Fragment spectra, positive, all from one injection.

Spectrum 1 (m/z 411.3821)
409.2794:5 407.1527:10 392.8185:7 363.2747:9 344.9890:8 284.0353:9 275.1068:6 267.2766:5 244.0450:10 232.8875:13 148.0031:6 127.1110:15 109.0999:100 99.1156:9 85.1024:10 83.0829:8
Ion formula probably C26H51O3+. It comes off at 7.7 min.

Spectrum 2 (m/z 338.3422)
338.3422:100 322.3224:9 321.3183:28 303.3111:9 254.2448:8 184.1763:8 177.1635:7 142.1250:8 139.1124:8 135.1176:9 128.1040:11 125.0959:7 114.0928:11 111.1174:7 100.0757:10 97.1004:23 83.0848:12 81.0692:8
Composition C22H44NO+; not identified further. It comes off at 7.8 min.

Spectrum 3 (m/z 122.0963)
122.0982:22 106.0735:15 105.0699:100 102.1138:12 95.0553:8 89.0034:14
Composition C8H12N+; not identified further. A better scan would help confirm this. Estimated probability 0.93. It comes off at 7.9 min.
Annotated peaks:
m/z 105.0699 C8H9+

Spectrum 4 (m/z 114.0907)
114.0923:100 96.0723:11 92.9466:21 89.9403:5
Ion formula probably C6H12NO+. It comes off at 8.0 min.

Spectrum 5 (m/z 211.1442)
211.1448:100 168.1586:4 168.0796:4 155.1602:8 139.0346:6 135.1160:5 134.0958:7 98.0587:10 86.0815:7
C11H19N2O2+; most likely C11H18N2O2 as [M+H]+. No structure assigned. It comes off at 8.1 min.

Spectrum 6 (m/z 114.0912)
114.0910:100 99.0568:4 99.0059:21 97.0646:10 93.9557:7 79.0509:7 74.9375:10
Composition C6H12NO+; not identified further. It comes off at 8.5 min.

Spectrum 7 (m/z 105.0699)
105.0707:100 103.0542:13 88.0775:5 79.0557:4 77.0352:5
Composition C8H9+; not identified further. It comes off at 8.6 min.

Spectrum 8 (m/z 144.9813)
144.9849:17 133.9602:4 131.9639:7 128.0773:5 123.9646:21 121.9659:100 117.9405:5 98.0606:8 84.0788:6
Reads as inorganic or metal-containing ion. Estimated probability 0.80. It comes off at 8.6 min.

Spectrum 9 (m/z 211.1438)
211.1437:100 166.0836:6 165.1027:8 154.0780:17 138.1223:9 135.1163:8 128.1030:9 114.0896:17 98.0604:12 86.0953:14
Composition C11H19N2O2+; not identified further. It comes off at 8.6 min.

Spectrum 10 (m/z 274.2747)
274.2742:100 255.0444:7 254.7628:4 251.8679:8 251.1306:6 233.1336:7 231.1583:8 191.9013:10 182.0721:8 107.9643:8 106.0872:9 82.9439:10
Ion formula probably C16H36NO2+. It comes off at 9.0 min.

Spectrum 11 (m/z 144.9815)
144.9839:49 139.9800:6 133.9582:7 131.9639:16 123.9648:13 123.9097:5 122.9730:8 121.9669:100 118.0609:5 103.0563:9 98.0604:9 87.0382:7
Reads as inorganic or metal-containing ion. Estimated probability 0.80. It comes off at 9.1 min.

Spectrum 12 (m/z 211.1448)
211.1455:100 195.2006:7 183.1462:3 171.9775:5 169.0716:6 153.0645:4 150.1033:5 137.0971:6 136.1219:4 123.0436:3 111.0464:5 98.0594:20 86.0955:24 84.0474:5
C11H19N2O2+; most likely C11H18N2O2 as [M+H]+. No structure assigned. Estimated probability 0.81. It comes off at 9.2 min.
Annotated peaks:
m/z 86.0955 C5H12N+
m/z 98.0594 C5H8NO+
m/z 123.0436 C7H7O2+
m/z 137.0971 C9H13O+
m/z 150.1033 C10H14O+•
m/z 211.1455 precursor

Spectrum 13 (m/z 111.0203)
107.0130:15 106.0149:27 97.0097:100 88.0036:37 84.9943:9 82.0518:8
Composition C2H8O3P+; not identified further. A better scan would help confirm this. Some main peaks are unassigned, so the spectrum may be mixed. It comes off at 9.2 min.

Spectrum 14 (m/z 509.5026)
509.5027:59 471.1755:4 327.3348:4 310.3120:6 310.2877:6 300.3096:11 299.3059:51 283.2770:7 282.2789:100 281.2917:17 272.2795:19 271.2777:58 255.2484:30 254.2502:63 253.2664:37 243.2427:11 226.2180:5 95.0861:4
Composition C32H65N2O2+; not identified further. A better scan would help confirm this. It comes off at 9.3 min.

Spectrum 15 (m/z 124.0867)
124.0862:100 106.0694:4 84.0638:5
Ion formula probably C6H10N3+. A better scan would help confirm this. It comes off at 9.4 min.

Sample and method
Source given for the study: Homo sapiens
MS platform: maXis
Preparation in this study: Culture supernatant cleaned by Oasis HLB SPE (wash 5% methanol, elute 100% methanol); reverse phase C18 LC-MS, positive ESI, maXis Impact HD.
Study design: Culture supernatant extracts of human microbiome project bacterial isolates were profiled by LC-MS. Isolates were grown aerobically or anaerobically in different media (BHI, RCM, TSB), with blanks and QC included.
Setting: anaerobic
Extract: SPE, 100% methanol elution
Strain: Prevotella melaninogenica D18
Medium: reinforced clostridial medium
Material: culture supernatant
Method: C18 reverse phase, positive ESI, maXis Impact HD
Dataset: HMP cultures full set
Keywords: bacteria, cultures, gut
